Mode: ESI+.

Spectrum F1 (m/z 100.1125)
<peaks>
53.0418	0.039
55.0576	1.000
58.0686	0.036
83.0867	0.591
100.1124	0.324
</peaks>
The ion is C6H14N+. Some main peaks are unassigned, so the spectrum may be mixed. Retention time: 0.3 min.

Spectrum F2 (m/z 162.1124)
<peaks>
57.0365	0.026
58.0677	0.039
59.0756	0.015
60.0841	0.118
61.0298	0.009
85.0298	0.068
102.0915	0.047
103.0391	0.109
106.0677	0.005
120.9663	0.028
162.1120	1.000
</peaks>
Best ion formula, uncertain: C7H16NO3+. This spectrum alone may not be enough to confirm it. Retention time: 0.4 min.

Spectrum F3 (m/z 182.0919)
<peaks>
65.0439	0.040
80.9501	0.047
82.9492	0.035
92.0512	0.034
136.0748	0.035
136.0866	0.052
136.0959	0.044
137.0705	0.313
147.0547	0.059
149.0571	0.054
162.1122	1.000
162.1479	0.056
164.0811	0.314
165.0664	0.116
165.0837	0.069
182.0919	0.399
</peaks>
Best ion formula, uncertain: C8H12N3O2+. This spectrum alone may not be enough to confirm it. Retention time: 0.4 min.

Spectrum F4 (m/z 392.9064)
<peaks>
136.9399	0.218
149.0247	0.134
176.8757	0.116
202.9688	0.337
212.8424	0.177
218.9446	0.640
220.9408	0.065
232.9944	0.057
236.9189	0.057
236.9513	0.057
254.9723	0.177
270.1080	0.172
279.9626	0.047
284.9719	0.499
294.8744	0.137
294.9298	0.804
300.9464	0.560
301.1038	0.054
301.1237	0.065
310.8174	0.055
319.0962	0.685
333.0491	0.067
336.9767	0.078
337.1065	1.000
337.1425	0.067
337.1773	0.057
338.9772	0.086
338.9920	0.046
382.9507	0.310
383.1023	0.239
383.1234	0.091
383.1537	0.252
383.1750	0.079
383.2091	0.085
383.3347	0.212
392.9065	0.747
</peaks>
Mass differences fit H3PO4 to 294.9298, C6H12O6 to 212.8424. Formula: undetermined. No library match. Retention time: 0.5 min.

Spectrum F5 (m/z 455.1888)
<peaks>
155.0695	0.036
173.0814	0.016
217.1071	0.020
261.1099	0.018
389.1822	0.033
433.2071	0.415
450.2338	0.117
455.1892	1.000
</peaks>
The ion is C20H32NaO10+. This ion alone may not settle the call. Retention time: 0.5 min.

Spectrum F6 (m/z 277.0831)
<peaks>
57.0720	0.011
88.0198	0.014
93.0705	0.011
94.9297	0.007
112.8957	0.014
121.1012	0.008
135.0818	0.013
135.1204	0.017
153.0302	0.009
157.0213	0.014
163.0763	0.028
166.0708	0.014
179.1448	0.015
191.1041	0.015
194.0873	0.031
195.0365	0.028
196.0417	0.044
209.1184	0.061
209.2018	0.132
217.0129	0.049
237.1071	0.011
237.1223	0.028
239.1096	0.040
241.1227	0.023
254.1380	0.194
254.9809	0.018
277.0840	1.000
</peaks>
Small ions: 135.0818 C9H11O+, 93.0705 C7H9+. Formula: undetermined. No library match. Retention time: 0.5 min.

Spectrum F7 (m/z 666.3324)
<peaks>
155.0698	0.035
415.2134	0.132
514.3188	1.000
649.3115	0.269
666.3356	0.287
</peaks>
Best ion formula, uncertain: C30H52NO15+. A better scan would help confirm this. Confidence 0.67. Retention time: 0.6 min.
Annotated peaks: 514.3188 C27H46O9+•; 649.3115 C30H49O15+; 666.3356 C30H52NO15+ (precursor)

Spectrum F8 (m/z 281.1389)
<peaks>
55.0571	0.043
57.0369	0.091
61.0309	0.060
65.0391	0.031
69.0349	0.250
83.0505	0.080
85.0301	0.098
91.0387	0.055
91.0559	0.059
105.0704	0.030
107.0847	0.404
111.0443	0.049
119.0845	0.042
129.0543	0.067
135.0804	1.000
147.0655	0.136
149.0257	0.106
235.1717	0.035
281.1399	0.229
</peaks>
Best ion formula, uncertain: C15H21O5+. This spectrum alone may not be enough to confirm it. Confidence 0.72. Retention time: 0.6 min.
Annotated peaks: 83.0505 C5H7O+; 91.0387 C3H7O3+; 111.0443 C6H7O2+; 129.0543 C6H9O3+; 135.0804 C9H11O+; 147.0655 C6H11O4+; 281.1399 C15H21O5+ (precursor)

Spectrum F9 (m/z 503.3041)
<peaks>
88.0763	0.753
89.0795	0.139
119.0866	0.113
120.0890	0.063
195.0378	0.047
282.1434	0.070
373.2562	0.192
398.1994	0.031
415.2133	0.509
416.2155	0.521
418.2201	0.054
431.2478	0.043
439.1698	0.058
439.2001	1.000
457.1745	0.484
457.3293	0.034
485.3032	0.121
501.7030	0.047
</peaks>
Small ions: 119.0866 C9H11+, 88.0763 C4H10NO+. Formula: undetermined. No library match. Retention time: 0.6 min.

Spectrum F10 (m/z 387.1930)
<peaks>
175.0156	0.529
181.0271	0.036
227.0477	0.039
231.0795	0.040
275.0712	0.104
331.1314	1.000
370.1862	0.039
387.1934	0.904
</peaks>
Mass differences fit C4H8 to 331.1314. Candidate ion formulas, none certain: C13H33N4O5P2+ 0.09. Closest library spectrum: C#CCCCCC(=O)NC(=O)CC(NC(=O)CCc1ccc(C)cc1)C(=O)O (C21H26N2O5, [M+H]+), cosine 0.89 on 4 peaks; too weak to name it. Retention time: 0.7 min.

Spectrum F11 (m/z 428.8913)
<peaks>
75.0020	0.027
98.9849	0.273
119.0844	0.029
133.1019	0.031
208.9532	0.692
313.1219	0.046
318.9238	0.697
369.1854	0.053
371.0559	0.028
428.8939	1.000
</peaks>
The ion is C9H16Cl6O4P+. Retention time: 0.8 min.

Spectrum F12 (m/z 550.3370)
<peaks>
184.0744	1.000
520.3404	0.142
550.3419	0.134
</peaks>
Candidate ion formulas, none certain: C30H48NO8+ 0.18; C28H49NNaO8+ 0.12. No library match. Retention time: 1.2 min.

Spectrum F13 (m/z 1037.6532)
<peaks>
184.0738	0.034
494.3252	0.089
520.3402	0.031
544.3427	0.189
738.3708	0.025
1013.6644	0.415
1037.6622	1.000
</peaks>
Tentatively the lipid LPC 17:1 (C25H50NO7P, [2M+Na]+). This ion alone may not settle the call. Confidence 0.56. Retention time: 1.2 min.

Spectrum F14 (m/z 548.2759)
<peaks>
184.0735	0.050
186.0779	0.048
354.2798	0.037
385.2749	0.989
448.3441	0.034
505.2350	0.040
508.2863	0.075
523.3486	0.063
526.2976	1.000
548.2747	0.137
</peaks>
The ion is C27H44NNaO7P+. This ion alone may not settle the call. Retention time: 1.3 min.

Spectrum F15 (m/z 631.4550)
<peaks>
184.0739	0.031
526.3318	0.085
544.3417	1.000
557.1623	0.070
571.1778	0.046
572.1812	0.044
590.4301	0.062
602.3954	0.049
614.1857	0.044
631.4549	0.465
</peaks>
Best ion formula, uncertain: C33H63N2O9+. This ion alone may not settle the call. Retention time: 1.4 min.

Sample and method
Organism or sample type: Mus musculus
Material: plasma
Method: QTOF positive mode
Time: 10.5 months of age
Treatment: western diet (maternal)
Study: Metabolomics Workbench ST000779 - GNPS - Lipidomics pilot project for mice exposure to bisphenol A and high fat diets
